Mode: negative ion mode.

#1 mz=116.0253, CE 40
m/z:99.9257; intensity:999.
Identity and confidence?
The ion is C6H2N3-. This ion alone may not settle the call. Some main peaks are unassigned, so the spectrum may be mixed. The spectrum may be mixed. Eluted at 157 s.

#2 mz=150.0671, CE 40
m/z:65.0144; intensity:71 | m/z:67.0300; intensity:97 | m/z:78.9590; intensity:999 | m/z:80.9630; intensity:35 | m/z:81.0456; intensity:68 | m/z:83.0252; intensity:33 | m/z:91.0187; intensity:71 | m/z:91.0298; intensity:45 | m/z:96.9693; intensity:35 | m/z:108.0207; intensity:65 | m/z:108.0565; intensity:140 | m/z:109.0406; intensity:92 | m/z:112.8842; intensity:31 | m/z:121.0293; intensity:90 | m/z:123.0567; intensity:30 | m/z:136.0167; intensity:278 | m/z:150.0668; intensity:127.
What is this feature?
Assigned ions: 108.0565 C5H6N3-, 67.0300 C3H3N2-. Tentative composition C7H8N3O-. Eluted at 156 s.

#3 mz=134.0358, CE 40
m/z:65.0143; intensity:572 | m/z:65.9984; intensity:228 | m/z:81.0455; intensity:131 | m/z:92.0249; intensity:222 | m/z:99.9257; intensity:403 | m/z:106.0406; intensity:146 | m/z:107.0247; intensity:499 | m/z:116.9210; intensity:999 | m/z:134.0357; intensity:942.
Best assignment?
Fragment formulas: 107.0247 C5H3N2O-, 92.0249 C4H2N3-, 65.9984 C3NO-, 65.0143 C3HN2-. Ion C6H4N3O-, likely [M-H]- of C6H5N3O; structure open. The spectrum may be mixed. Eluted at 157 s.
Ranked candidates for C6H5N3O [M-H]-: 1H-pyrrolo[2,3-b]pyrazin-2-ol, Oc1cnc2nccc-2[nH]1 (20%); 1,6-dihydroimidazo[4,5-b]pyridin-7-one, O=C1CC=Nc2nc[nH]c21 (12%); On1ccc2ncnc-2c1 (8%); 5-imidazolylisoxazole, c1cc(-c2ncc[nH]2)on1 (3%); other (57%)

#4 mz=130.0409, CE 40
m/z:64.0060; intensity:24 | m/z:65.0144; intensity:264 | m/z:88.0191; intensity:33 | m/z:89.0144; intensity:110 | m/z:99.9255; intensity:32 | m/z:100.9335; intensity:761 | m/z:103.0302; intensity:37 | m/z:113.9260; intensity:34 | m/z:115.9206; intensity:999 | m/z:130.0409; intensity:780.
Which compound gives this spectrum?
Tentative composition C7H4N3-. This ion alone may not settle the call. Some main peaks are unassigned, so the spectrum may be mixed. Eluted at 156 s.

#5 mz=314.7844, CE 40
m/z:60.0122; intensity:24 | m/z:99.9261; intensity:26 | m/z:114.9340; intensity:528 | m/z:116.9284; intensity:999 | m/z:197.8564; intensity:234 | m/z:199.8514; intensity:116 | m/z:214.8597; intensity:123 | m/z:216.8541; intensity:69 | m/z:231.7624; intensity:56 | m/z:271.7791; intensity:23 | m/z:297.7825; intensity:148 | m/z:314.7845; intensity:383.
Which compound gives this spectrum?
Reads as inorganic or metal-containing ion. Eluted at 154 s.

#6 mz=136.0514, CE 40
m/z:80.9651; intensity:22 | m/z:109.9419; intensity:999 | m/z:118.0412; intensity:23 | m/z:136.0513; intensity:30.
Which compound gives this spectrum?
Tentative composition C6H6N3O-. A better scan would help confirm this. Some main peaks are unassigned, so the spectrum may be mixed. The spectrum may be mixed. Eluted at 154 s.

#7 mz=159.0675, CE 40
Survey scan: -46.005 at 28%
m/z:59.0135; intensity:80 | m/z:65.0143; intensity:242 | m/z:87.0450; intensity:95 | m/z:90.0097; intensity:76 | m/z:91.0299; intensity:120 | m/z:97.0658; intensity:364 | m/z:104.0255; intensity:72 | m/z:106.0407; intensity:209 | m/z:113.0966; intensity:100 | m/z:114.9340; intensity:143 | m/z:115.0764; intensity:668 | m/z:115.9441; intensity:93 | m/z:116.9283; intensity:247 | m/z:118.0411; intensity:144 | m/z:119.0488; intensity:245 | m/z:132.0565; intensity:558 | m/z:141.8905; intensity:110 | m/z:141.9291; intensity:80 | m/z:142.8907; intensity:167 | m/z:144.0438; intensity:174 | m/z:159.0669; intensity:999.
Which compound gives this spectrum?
Tentative composition C8H7N4-. Eluted at 157 s.

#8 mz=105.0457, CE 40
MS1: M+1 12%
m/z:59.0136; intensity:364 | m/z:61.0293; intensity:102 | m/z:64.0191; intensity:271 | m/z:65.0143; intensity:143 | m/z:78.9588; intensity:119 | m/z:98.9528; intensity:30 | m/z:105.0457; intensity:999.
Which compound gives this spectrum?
The ion is C6H5N2-. This ion alone may not settle the call. Eluted at 156 s.

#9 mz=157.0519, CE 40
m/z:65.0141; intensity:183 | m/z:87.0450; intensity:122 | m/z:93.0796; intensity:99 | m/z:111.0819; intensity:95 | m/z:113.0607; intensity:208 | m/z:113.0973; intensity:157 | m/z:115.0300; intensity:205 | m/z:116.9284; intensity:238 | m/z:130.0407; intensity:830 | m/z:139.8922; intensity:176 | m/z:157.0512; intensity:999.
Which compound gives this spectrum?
Assigned ions: 130.0407 C7H4N3-, 65.0141 C3HN2-. Ion C8H5N4-, likely [M-H]- of C8H6N4; structure open. The spectrum may be mixed. Eluted at 157 s.
Ranked candidates for C8H6N4 [M-H]-: 5,6-dimethylpyrazine-2,3-dicarbonitrile, Cc1nc(C#N)c(C#N)nc1C (20%); 6-amino-4-methylpyridine-2,3-dicarbonitrile, Cc1cc(N)nc(C#N)c1C#N (4%); other (76%)

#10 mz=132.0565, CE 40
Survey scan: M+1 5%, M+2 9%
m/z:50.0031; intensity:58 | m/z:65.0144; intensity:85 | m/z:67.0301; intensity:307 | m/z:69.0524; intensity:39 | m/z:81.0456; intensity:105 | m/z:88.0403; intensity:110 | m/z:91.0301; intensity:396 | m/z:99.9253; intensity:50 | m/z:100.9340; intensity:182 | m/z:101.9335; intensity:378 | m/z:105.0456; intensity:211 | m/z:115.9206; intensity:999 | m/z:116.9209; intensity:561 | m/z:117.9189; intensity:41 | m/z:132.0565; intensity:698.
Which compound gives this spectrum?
Assigned ions: 105.0456 C6H5N2-, 91.0301 C5H3N2-, 67.0301 C3H3N2-, 65.0144 C3HN2-. Tentative composition C7H6N3-. Some main peaks are unassigned, so the spectrum may be mixed. Eluted at 156 s.

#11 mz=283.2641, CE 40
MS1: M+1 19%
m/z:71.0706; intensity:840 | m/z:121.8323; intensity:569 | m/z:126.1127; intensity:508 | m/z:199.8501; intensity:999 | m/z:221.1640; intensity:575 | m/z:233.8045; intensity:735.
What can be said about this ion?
Tentative composition C18H35O2-. Some main peaks are unassigned, so the spectrum may be mixed. Eluted at 155 s.

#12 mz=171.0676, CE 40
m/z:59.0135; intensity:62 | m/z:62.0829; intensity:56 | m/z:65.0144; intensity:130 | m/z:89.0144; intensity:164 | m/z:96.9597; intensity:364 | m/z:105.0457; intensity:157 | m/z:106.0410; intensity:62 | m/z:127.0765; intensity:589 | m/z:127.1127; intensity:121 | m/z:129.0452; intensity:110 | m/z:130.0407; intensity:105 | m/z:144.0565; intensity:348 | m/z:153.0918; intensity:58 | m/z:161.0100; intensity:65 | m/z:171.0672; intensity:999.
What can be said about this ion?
Tentative composition C9H7N4-. This spectrum alone may not be enough to confirm it. The spectrum may be mixed. Eluted at 157 s.

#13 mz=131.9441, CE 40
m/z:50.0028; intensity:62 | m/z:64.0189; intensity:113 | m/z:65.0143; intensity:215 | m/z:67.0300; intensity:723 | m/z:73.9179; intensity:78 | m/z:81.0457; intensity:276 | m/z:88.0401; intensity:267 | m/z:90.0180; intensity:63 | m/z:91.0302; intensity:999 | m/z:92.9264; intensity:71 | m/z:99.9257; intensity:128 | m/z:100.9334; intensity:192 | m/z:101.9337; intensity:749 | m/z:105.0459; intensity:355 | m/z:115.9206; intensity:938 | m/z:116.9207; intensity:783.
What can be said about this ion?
Neutral losses: CH2O to 101.9337. Eluted at 155 s.

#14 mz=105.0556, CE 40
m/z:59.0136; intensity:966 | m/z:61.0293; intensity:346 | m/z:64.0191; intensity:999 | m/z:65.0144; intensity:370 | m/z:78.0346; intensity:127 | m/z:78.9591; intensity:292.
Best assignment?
Neutral losses: C2H6O to 59.0136. Eluted at 155 s.

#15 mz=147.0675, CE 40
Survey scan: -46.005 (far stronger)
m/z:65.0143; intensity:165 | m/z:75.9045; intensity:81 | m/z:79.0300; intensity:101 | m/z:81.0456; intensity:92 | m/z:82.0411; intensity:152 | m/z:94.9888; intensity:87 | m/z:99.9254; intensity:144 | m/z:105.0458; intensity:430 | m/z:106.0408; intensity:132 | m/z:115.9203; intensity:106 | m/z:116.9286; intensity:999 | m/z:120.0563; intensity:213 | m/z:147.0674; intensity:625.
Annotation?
Neutral losses: HCN to 120.0563. Eluted at 154 s.

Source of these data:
MS platform: Thermo Q Exactive HF-X Orbitrap
Study design: Untargeted metabolomics of mouse cortex and hippocampus compares normal daily sleep, rebound sleep after gentle sleep deprivation, and sickness sleep after LPS injection. All samples were collected at the same time of day to remove circadian effects.
This injection: method: data-dependent MS/MS, negative mode; run type: pooled QC; chromatography: HILIC; SeQuant ZIC- pHILIC (150 x 2.1mm,5um); material: Brain
Dataset: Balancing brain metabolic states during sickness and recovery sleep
